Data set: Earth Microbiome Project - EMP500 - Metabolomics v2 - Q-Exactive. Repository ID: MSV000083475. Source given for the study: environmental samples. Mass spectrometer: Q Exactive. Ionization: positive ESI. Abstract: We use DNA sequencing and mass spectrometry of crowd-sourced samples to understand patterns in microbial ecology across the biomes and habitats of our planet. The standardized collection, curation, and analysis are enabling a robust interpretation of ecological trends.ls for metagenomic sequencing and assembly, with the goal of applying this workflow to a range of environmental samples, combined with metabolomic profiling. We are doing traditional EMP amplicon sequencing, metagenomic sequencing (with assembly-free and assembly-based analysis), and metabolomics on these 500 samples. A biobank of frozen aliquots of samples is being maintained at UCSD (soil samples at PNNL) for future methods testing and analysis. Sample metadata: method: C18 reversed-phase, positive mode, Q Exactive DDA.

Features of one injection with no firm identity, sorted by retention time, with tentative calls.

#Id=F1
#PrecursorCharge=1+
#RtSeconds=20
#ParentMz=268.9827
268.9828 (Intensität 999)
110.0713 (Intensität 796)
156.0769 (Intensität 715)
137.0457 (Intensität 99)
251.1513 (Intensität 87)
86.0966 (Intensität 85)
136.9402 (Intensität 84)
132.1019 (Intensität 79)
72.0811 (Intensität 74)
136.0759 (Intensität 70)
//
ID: Precursor loses C5H8O4 to 136.9402.

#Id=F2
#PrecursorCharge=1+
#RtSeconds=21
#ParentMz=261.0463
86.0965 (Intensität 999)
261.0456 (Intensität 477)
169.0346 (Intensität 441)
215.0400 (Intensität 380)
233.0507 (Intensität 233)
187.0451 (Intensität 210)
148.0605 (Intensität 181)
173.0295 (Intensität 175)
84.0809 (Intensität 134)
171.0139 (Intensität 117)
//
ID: Precursor loses CO to 233.0507, CH2O2 to 215.0400, C2H2O3 to 187.0451.

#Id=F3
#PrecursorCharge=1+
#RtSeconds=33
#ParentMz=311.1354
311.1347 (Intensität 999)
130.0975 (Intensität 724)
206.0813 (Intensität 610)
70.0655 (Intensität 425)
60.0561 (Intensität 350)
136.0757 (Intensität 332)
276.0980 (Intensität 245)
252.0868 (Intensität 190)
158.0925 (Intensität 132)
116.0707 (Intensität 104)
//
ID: Likely formula C13H18N4O5 ([M+H]+, ion C13H19N4O5+). Class: Carboxylic acids and derivatives.
Annotated peaks: 311.1347 C13H19N4O5+ (precursor); 276.0980 C13H14N3O4+; 252.0868 C12H14NO5+; 206.0813 C11H12NO3+; 158.0925 C6H12N3O2+; 136.0757 C8H10NO+; 130.0975 C5H12N3O+; 116.0707 C5H10NO2+; 70.0655 C4H8N+

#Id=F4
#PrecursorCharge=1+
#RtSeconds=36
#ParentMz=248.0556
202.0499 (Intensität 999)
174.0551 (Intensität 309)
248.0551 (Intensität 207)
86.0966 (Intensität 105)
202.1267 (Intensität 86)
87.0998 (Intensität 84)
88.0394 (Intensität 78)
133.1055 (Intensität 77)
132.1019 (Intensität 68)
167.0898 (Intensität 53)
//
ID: Tentative composition C12H10NO5+. This ion alone may not settle the call.
Annotated peaks: 248.0551 C12H10NO5+ (precursor); 202.0499 C11H8NO3+; 174.0551 C10H8NO2+

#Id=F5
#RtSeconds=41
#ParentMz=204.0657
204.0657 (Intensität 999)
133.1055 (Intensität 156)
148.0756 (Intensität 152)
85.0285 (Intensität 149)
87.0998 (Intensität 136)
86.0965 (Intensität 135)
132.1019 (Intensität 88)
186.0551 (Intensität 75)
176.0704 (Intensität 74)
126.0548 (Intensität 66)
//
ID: The ion is C11H10NO3+. May be an in-source fragment.

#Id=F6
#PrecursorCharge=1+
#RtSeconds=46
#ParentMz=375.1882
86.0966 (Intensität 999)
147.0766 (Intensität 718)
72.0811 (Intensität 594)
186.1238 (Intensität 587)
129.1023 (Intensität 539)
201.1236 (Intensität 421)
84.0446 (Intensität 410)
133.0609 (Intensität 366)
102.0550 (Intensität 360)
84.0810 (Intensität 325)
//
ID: Likely formula C15H26N4O7 ([M+H]+, ion C15H27N4O7+). A better scan would help confirm this.
Annotated peaks: 201.1236 C9H17N2O3+; 186.1238 C8H16N3O2+; 147.0766 C5H11N2O3+; 133.0609 C4H9N2O3+; 129.1023 C6H13N2O+; 102.0550 C4H8NO2+; 86.0966 C5H12N+; 84.0810 C5H10N+; 84.0446 C4H6NO+; 72.0811 C4H10N+

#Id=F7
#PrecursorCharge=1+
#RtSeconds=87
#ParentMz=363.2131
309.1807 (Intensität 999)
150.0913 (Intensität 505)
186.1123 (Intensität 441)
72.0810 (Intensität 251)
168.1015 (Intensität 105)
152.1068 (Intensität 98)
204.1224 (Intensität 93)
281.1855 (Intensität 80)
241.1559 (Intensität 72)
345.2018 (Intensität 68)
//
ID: Likely formula C16H30N2O7 ([M+H]+, ion C16H31N2O7+).
Annotated peaks: 345.2018 C16H29N2O6+; 309.1807 C16H25N2O4+; 281.1855 C15H25N2O3+; 204.1224 C9H18NO4+; 186.1123 C9H16NO3+; 168.1015 C9H14NO2+; 152.1068 C9H14NO+; 150.0913 C9H12NO+; 72.0810 C4H10N+

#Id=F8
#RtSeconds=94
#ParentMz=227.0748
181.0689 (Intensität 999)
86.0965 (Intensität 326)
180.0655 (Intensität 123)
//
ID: Precursor loses CH2O2 to 181.0689.
